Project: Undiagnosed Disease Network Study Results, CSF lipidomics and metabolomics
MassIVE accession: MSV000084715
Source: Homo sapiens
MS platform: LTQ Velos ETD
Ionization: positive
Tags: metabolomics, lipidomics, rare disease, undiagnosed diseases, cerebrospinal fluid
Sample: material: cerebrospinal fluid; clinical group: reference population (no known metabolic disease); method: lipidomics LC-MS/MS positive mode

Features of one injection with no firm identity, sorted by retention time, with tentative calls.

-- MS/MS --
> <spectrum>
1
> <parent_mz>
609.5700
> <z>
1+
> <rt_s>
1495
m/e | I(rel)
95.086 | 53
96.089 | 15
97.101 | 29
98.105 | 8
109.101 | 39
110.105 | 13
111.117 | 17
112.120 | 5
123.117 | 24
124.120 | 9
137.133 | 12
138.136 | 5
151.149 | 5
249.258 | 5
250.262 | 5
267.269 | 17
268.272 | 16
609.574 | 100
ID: Low-mass fragments fit 151.149 C11H19+, 137.133 C10H17+, 123.117 C9H15+, 111.117 C8H15+, 109.101 C8H13+, 97.101 C7H13+, 95.086 C7H11+. Candidate ion formulas, none certain: C41H73N2O+ (score 0.12, explains 63%). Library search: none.

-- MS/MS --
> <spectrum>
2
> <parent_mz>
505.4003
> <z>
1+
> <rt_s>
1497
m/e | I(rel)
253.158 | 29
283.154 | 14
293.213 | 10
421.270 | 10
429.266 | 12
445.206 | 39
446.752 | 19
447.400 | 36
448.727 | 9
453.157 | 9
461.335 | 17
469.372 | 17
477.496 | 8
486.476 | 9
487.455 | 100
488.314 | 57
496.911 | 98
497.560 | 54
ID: Tentative composition C30H53N2O4+. This scan alone may not settle the call. Some main peaks are unassigned, so the spectrum may be mixed.

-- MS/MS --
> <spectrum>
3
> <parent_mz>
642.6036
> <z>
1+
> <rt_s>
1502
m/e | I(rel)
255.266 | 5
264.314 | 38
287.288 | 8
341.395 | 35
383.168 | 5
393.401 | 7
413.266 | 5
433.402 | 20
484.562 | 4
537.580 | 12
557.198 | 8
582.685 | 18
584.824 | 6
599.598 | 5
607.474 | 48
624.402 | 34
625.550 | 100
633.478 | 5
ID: Tentative composition C39H80NO5+.

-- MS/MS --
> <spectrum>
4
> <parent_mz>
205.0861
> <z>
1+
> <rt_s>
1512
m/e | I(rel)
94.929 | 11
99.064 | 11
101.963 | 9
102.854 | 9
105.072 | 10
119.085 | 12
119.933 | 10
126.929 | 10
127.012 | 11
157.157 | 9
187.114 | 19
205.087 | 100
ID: Tentative composition C12H13O3+. This scan alone may not settle the call.

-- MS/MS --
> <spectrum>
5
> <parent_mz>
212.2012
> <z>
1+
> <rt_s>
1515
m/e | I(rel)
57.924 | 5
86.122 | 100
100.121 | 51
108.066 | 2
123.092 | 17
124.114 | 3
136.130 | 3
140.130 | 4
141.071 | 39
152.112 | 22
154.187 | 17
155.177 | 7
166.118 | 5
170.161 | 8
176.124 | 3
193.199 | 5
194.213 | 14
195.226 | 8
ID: Tentative composition C13H26NO+. Some main peaks are unassigned, so the spectrum may be mixed.

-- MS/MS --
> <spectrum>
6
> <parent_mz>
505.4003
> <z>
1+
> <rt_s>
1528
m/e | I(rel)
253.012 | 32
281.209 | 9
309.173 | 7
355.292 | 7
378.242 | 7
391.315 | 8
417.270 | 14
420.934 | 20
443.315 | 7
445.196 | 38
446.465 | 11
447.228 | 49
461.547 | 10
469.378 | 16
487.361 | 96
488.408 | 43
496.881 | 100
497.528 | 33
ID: Tentative composition C30H53N2O4+. This scan alone may not settle the call.

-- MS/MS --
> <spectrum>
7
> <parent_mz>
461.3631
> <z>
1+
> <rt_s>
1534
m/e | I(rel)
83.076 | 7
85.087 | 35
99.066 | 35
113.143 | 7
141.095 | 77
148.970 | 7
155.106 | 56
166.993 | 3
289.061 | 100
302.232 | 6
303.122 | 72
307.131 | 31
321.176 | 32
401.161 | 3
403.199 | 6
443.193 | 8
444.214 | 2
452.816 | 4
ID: The ion is C29H49O4+. This scan alone may not settle the call. Some main peaks are unassigned, so the spectrum may be mixed.

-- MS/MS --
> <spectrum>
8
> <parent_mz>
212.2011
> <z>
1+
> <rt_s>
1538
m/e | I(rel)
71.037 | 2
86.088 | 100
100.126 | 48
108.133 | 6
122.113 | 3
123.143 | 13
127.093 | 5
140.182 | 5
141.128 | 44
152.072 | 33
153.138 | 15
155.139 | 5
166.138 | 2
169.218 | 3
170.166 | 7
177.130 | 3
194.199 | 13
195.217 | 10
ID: Tentative composition C13H26NO+.

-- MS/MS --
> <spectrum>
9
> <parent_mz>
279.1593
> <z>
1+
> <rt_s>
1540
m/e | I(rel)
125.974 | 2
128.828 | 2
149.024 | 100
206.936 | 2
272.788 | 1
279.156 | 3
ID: Ion C16H23O4+, likely [M+H]+ of C16H22O4; structure open. Likely class: Benzene and substituted derivatives.
Possible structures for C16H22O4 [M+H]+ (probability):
  Dibutyl phthalate, CCCCOC(=O)c1ccccc1C(=O)OCCCC, p=0.30
  Octyl hydrogen phthalate, CCCCCCCCOC(=O)c1ccccc1C(=O)O, p=0.07
  Diisobutyl phthalate, CC(C)COC(=O)c1ccccc1C(=O)OCC(C)C, p=0.06
  other, p=0.57
Peak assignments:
  149.024: C8H5O3+
  279.156: C16H23O4+ precursor

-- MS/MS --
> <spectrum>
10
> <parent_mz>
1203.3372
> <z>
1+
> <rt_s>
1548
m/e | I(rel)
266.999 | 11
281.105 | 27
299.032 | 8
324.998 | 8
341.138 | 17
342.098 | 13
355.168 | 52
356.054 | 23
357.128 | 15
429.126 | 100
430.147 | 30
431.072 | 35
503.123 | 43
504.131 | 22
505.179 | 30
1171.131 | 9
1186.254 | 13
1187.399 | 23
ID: Likely siloxane background ion. This scan alone may not settle the call.

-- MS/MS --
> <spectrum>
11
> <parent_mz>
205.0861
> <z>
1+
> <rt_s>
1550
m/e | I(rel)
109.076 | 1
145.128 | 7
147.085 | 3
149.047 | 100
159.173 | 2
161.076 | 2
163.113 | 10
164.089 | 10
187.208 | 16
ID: Tentative composition C12H13O3+. This scan alone may not settle the call. Some main peaks are unassigned, so the spectrum may be mixed.

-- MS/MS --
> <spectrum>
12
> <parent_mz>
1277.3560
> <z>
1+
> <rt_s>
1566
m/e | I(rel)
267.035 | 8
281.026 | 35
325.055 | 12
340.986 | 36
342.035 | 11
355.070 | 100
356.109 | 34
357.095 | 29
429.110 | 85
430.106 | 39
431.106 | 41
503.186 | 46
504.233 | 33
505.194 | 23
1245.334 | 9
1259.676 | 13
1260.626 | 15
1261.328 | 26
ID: Likely siloxane background ion. This scan alone may not settle the call.

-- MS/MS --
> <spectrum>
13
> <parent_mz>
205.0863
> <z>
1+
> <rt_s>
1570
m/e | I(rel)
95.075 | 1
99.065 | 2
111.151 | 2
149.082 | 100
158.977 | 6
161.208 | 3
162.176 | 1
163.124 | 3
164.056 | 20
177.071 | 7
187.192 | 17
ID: Tentative composition C12H13O3+. This scan alone may not settle the call. Some main peaks are unassigned, so the spectrum may be mixed.

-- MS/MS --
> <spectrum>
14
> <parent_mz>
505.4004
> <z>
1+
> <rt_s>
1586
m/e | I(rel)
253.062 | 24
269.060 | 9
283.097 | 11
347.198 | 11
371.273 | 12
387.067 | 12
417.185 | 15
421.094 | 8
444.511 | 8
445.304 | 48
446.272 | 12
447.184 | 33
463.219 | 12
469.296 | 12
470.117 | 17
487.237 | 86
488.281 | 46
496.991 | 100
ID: Tentative composition C30H53N2O4+. This scan alone may not settle the call.

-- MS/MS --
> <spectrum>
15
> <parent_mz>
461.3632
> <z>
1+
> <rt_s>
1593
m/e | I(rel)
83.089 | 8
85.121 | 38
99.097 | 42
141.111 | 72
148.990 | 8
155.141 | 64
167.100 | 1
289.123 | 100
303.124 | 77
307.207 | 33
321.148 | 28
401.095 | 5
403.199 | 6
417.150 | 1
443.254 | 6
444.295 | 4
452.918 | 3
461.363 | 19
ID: Tentative composition C29H49O4+. This ion alone may not settle the call. Some main peaks are unassigned, so the spectrum may be mixed.

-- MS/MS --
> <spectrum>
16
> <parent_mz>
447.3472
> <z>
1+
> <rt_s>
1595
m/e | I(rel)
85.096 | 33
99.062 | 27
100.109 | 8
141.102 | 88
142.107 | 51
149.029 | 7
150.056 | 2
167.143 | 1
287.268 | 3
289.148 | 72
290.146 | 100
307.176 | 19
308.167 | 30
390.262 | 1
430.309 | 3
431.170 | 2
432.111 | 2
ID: Tentative composition C28H47O4+. This scan alone may not settle the call. Some main peaks are unassigned, so the spectrum may be mixed.

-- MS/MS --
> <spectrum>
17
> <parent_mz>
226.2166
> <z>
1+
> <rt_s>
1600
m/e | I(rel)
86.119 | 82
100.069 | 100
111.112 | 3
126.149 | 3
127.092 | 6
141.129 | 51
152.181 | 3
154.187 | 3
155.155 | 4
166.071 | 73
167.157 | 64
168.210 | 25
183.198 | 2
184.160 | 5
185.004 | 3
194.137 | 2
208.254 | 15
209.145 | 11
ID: Tentative composition C14H28NO+. This scan alone may not settle the call. Some main peaks are unassigned, so the spectrum may be mixed.

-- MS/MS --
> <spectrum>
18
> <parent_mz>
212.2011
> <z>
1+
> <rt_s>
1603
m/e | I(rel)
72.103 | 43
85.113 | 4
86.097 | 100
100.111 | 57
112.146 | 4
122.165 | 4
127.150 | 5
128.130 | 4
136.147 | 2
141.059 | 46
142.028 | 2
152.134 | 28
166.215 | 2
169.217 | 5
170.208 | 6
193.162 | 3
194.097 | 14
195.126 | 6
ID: Ion C13H26NO+, likely [M+H]+ of C13H25NO; structure open.
Peak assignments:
  86.097: C5H12N+
  100.111: C6H14N+

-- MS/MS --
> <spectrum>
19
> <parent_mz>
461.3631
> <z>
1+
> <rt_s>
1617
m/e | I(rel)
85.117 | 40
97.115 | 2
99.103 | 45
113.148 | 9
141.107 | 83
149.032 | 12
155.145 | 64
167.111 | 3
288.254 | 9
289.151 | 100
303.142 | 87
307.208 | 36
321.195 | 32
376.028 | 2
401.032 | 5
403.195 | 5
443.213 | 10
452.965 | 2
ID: Tentative composition C29H49O4+. This scan alone may not settle the call. Some main peaks are unassigned, so the spectrum may be mixed.

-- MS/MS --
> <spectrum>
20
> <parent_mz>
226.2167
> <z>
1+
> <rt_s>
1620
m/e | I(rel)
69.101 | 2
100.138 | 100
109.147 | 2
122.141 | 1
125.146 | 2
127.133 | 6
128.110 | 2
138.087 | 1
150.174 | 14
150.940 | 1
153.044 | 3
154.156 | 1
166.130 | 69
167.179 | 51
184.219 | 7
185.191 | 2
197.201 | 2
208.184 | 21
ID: Tentative composition C14H28NO+. This scan alone may not settle the call.

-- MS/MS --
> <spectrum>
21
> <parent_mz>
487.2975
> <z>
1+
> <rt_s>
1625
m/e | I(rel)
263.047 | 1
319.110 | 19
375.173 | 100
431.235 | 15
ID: Tentatively CC(C)(C)c1cc2c(c(C(C)(C)C)c1)OP(=O)(O)Oc1c(cc(C(C)(C)C)cc1C(C)(C)C)C2 (C29H43O4P, [M+H]+). Likely class: Organic phosphoric acids and derivatives.
Possible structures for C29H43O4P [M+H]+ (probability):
  CC(C)(C)c1cc2c(c(C(C)(C)C)c1)OP(=O)(O)Oc1c(cc(C(C)(C)C)cc1C(C)(C)C)C2, p=0.54
  CC(C)(C)c1ccc2c(C(C)(C)C)c1Cc1c(C(C)(C)C)ccc(c1C(C)(C)C)OP(=O)(O)O2, p=0.04
  COP1(=O)Oc2c(cc(C(C)(C)C)cc2C(C)(C)C)-c2cc(C(C)(C)C)cc(C(C)(C)C)c2O1, p=0.04
  CC(C)(C)c1cc2c(c(C(C)(C)C)c1)Cc1c(cc(C(C)(C)C)cc1C(C)(C)C)OP(=O)(O)O2, p=0.04
  other, p=0.34
Peak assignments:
  319.110: C17H20O4P+
  375.173: C21H28O4P+
  431.235: C25H36O4P+ loss of C4H8

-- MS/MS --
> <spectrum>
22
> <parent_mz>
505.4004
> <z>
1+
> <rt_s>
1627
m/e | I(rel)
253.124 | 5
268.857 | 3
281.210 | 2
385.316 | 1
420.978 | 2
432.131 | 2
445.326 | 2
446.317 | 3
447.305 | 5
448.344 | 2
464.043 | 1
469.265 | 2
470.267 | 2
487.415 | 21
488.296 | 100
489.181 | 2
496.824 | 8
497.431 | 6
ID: Tentative composition C30H53N2O4+. This scan alone may not settle the call. Some main peaks are unassigned, so the spectrum may be mixed.

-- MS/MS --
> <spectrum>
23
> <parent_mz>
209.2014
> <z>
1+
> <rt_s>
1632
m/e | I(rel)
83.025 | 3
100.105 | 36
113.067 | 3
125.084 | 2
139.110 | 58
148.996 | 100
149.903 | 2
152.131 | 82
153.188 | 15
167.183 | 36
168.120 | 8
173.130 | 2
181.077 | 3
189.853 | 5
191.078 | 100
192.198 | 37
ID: The ion is C13H25N2+. This scan alone may not settle the call.

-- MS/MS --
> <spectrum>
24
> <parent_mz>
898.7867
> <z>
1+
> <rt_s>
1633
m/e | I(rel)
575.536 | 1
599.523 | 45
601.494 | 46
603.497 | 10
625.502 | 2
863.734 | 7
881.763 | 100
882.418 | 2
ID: The ion is C57H104NO6+. This scan alone may not settle the call.

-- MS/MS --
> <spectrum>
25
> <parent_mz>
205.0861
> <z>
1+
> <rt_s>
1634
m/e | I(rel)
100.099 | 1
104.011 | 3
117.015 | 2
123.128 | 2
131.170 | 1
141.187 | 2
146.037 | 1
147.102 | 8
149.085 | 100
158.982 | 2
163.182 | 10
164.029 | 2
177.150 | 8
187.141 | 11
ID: Tentative composition C12H13O3+. This scan alone may not settle the call. Some main peaks are unassigned, so the spectrum may be mixed.
